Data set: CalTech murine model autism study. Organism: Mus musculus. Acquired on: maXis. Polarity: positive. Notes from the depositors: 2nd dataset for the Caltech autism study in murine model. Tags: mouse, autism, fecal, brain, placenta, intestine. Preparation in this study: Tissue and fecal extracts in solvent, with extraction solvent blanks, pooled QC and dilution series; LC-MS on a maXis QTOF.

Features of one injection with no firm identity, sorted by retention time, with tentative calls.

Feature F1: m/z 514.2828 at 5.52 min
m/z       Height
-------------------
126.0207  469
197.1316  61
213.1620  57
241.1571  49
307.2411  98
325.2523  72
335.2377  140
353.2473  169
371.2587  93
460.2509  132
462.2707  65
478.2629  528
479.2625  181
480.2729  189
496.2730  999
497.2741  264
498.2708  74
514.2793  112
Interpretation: Ion C26H44NO7S+, likely [M+H]+ of C26H43NO7S; structure open.

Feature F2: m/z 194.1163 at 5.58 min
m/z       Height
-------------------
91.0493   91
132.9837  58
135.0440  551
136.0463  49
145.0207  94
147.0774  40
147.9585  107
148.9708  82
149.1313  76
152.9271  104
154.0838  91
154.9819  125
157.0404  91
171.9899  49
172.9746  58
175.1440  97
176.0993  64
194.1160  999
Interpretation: Composition C11H16NO2+; not identified further. This scan alone may not settle the call.

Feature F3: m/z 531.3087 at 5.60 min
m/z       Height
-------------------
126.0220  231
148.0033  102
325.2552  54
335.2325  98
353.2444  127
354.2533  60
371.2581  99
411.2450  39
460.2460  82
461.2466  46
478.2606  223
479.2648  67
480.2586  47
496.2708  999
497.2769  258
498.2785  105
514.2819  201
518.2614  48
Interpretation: Ion C26H47N2O7S+, likely [M+NH4]+ of C26H43NO7S; structure open. This scan alone may not settle the call.
Fragment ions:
126.0220 = C2H8NO3S+
325.2552 = C20H37OS+
371.2581 = C21H39O3S+
478.2606 = C26H40NO5S+ (2 H2O + NH3 lost)
496.2708 = C26H42NO6S+ (H2O + NH3 lost)
514.2819 = C26H44NO7S+ (NH3 lost)
Ranked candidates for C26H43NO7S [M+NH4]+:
7-oxo-taurodeoxycholate, CC(CCC(=O)NCCS(=O)(=O)O)C1CCC2C3C(=O)CC4CC(O)CCC4(C)C3CC(O)C12C, p=10%
none of these, p=90%

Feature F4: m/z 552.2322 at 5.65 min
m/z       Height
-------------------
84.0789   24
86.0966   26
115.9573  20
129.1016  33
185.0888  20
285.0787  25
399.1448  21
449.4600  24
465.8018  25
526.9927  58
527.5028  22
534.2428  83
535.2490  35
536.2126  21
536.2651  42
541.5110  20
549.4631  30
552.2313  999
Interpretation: Low-mass fragments fit 129.1016 C6H13N2O+, 86.0966 C5H12N+. Often a marker: 86.0966 (leucine or isoleucine immonium); isomers are possible. No formula scored well. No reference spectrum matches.

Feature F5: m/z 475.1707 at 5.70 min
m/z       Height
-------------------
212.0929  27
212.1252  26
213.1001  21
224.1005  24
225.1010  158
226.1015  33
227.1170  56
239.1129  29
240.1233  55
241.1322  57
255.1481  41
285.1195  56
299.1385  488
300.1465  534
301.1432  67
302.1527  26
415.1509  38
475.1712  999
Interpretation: Neutral losses: C6H8O6 to 299.1385. No formula scored well. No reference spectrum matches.

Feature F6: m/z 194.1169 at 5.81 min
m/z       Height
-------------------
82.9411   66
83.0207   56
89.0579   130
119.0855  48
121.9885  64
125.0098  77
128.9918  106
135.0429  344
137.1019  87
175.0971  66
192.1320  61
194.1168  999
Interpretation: Ion C11H16NO2+, likely [M+H]+ of C11H15NO2; structure open.

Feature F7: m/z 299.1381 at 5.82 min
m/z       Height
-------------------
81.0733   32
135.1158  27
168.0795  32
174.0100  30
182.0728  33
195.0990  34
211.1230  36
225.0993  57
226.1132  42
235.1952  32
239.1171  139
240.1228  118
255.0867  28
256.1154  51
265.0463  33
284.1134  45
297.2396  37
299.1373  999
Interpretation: Ion formula probably C17H19N2O3+.

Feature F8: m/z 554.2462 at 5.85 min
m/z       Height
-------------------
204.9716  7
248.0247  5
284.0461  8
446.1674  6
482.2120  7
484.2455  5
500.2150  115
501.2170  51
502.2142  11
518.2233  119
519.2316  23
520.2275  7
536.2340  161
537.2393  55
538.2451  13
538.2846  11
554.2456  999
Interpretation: Neutral losses: H2O to 536.2340, 2 H2O to 518.2233. No formula scored well. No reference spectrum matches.

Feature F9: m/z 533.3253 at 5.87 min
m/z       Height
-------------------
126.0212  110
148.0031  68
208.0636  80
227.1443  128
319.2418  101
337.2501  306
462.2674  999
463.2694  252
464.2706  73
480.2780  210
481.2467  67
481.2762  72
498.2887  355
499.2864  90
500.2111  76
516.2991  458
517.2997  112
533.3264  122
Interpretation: Ion formula probably C26H49N2O7S+. This scan alone may not settle the call.

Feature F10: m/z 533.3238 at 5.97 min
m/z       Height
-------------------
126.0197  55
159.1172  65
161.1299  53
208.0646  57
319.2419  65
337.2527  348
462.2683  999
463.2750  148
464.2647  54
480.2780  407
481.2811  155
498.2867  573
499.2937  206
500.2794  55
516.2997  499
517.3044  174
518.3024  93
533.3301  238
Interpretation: Composition C26H49N2O7S+; not identified further. This scan alone may not settle the call.

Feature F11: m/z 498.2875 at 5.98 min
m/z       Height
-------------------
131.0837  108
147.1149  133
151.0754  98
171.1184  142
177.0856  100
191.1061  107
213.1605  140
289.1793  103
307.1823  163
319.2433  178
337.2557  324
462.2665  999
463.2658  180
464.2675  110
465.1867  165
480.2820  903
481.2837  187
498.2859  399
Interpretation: Composition C26H44NO6S+; not identified further. May be an in-source fragment.

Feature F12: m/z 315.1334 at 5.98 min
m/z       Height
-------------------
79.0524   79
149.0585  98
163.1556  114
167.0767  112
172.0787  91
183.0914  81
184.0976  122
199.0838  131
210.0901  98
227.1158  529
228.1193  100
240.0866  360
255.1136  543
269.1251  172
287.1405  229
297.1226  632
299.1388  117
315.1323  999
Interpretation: Ion C17H19N2O4+, likely [M+H]+ of C17H18N2O4; structure open.

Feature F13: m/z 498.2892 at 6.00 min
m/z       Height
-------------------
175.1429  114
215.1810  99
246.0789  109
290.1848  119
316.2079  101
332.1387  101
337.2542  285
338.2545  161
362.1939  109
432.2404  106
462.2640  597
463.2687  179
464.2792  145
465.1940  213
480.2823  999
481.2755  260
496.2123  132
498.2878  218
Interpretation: Ion formula probably C26H44NO6S+. May be an in-source fragment.

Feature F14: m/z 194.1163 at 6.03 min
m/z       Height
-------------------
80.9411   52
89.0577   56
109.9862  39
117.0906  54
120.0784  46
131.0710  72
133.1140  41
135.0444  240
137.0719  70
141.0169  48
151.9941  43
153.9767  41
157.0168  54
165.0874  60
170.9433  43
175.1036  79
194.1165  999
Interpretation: Ion formula probably C11H16NO2+. This scan alone may not settle the call.

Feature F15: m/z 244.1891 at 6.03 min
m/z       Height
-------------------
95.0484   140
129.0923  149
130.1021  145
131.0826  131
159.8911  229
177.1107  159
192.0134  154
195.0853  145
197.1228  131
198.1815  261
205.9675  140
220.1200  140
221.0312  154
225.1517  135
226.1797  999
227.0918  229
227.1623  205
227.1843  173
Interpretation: Composition C13H26NO3+; not identified further. This scan alone may not settle the call. Much of the strong signal is not assigned to this ion.

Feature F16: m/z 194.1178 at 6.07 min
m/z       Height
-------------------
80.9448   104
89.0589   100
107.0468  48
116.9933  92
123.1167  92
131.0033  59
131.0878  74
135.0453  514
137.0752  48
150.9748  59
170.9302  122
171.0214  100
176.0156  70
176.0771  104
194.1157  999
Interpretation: Ion formula probably C11H16NO2+. This scan alone may not settle the call.

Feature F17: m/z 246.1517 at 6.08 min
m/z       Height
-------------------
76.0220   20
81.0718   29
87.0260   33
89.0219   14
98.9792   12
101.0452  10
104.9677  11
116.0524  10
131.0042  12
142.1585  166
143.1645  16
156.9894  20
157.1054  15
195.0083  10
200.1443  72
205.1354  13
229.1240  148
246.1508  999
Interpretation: Ion C12H24NO2S+, likely [M+H]+ of C12H23NO2S; structure open. This scan alone may not settle the call.
Fragment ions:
76.0220 = C2H6NS+
87.0260 = C4H7S+
116.0524 = C5H10NS+
142.1585 = C9H20N+
229.1240 = C12H21O2S+ (NH3 lost)
246.1508 = precursor

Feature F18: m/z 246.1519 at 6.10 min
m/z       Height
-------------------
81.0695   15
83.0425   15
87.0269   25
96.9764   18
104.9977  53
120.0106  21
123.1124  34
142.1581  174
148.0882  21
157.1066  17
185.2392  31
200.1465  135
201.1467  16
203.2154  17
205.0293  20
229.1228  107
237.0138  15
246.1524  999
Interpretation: Neutral losses: CH2O2 to 200.1465. Low-mass fragments fit 142.1581 C9H20N+, 81.0695 C6H9+. No formula scored well. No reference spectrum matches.

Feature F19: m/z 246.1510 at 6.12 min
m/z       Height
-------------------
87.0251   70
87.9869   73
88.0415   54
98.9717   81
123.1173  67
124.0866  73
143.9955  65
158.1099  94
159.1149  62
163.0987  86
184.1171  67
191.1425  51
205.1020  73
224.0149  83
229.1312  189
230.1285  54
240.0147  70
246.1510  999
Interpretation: Composition C12H24NO2S+; not identified further. This scan alone may not settle the call.

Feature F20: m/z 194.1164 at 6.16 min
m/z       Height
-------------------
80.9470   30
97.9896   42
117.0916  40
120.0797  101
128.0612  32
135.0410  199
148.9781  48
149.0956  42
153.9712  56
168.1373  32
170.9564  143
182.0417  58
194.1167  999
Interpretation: Ion formula probably C11H16NO2+. This scan alone may not settle the call.

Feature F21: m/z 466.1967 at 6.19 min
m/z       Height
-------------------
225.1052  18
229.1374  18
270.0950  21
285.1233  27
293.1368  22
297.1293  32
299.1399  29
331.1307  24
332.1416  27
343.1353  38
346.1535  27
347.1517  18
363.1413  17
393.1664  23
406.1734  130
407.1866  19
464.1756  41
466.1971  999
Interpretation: Ion formula probably C25H28N3O6+.
Fragment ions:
270.0950 = C12H16NO6+
285.1233 = C19H15N3+•
293.1368 = C16H21O5+
297.1293 = C13H19N3O5+•
299.1399 = C20H17N3+•
331.1307 = C22H19O3+
346.1535 = C21H20N3O2+
363.1413 = C17H21N3O6+•
393.1664 = C24H25O5+ (CH3N3O lost)
406.1734 = C23H24N3O4+ (C2H4O2 lost)
466.1971 = precursor
Ranked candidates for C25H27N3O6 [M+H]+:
Uroerythrin, C=CC1=C(C)C(=O)N=C1C=c1[nH]c(=Cc2[nH]c(O)c(C)c2CCC(=O)O)c(CCC(=O)O)c1C, p=32%
none of these, p=68%

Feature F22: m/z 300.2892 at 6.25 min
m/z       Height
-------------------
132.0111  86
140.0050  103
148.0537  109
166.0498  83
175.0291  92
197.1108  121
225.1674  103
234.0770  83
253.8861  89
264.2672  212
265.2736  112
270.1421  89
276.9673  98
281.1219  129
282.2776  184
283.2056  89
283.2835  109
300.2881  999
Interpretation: Composition C18H38NO2+; not identified further.

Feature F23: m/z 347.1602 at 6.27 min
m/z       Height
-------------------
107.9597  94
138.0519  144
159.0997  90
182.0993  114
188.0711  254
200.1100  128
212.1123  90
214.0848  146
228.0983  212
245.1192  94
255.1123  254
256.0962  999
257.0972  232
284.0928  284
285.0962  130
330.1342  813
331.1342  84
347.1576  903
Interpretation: Ion formula probably C18H23N2O5+. This scan alone may not settle the call.

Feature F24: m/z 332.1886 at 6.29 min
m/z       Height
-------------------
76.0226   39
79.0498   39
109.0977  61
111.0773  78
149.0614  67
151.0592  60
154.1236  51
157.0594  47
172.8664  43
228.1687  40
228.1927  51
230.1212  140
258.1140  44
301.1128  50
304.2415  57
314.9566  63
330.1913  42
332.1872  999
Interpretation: No formula scored well. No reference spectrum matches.

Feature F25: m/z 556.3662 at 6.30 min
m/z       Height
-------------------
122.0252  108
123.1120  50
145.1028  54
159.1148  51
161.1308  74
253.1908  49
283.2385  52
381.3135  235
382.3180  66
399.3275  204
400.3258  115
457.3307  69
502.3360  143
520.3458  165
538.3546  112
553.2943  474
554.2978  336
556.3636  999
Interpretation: Composition C30H54NO6S+; not identified further. This scan alone may not settle the call.
